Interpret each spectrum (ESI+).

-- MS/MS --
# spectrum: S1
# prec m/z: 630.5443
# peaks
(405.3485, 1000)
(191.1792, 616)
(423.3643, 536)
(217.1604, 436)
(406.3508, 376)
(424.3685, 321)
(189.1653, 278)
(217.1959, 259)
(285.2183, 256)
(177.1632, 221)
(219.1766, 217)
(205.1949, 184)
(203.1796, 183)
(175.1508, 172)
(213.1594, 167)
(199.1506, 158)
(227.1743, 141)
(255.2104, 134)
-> Ion C40H72NO4+, likely [M+NH4]+ of C40H68O4; structure open. Some main peaks are unassigned, so the spectrum may be mixed. Elutes at 10.1 min.

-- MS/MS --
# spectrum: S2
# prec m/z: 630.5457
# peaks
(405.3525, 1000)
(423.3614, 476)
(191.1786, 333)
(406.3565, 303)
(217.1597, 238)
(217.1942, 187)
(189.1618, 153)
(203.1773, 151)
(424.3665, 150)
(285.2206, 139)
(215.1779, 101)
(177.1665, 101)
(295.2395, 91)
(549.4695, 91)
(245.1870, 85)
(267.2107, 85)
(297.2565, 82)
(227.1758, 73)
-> Ion formula probably C40H72NO4+. This scan alone may not settle the call. Some main peaks are unassigned, so the spectrum may be mixed. Elutes at 10.1 min.

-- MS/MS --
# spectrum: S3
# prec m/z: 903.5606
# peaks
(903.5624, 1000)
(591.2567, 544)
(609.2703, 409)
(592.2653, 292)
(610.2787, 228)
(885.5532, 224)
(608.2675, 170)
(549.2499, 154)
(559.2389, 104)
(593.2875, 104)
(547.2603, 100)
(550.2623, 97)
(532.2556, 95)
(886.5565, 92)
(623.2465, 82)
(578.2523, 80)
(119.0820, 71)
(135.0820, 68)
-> Ion formula probably C55H75N4O7+. Estimated probability 0.82. Elutes at 10.1 min.
Peaks:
  m/z 903.5624 precursor
  m/z 885.5532 C55H73N4O6+ loss of H2O
  m/z 623.2465 C35H35N4O7+
  m/z 610.2787 C37H40NO7+
  m/z 609.2703 C35H37N4O6+
  m/z 593.2875 C38H41O6+
  m/z 592.2653 C35H36N4O5+•
  m/z 591.2567 C35H35N4O5+
  m/z 578.2523 C36H36NO6+
  m/z 549.2499 C33H33N4O4+
  m/z 547.2603 C35H35N2O4+
  m/z 532.2556 C31H36N2O6+•
  m/z 119.0820 C4H11N2O2+

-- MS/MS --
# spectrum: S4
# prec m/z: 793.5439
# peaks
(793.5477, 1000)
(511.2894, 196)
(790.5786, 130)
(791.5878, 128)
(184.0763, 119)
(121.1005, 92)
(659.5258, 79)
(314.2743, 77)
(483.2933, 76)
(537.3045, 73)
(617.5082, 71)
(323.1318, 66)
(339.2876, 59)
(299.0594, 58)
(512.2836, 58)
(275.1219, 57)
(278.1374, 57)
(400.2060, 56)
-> Low-mass fragments fit 121.1005 C9H13+. Elutes at 9.9 min.

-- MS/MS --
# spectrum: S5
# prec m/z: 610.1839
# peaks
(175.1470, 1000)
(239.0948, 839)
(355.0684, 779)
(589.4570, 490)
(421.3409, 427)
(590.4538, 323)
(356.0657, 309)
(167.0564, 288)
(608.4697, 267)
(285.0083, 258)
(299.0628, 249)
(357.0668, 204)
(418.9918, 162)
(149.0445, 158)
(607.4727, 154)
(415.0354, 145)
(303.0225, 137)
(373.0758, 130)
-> Likely siloxane background ion. This scan alone may not settle the call. Estimated probability 0.93. Elutes at 10.1 min.

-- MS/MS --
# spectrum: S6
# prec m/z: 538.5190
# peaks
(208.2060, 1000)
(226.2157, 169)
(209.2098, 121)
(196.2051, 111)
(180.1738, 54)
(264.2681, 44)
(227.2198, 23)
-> A weak lead: Cer 34:1;O2, C34H67NO3, [M+H]+. Estimated probability 0.69. Elutes at 9.9 min.
Peaks:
  m/z 264.2681 C18H34N+
  m/z 226.2157 C14H28NO+
  m/z 208.2060 C14H26N+
  m/z 196.2051 C13H26N+
  m/z 180.1738 C12H22N+

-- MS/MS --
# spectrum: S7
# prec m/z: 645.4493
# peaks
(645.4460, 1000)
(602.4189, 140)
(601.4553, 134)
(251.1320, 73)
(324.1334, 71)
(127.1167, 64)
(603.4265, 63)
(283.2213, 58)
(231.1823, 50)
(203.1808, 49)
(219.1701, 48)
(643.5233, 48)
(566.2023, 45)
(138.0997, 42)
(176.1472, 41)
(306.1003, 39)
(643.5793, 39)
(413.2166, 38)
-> Ion formula probably C40H62NaO5+. Another ion of the same compound would help confirm this. Elutes at 10.1 min.

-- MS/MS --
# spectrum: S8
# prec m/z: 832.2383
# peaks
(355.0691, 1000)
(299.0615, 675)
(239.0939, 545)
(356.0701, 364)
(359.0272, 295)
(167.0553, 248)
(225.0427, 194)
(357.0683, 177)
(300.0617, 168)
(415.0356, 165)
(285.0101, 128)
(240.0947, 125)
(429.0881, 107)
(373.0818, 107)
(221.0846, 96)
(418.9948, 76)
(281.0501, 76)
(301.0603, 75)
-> Likely siloxane background ion. Estimated probability 0.95. Elutes at 10.2 min.

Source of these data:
Organism: Atta texana
Mass spectrometer: maXis
Sample metadata: extract: dichloromethane-methanol (2:1); method: C18 reversed phase LC, maXis Q-TOF, ESI positive; setting: trash location TT; material: ant trash material
Dataset: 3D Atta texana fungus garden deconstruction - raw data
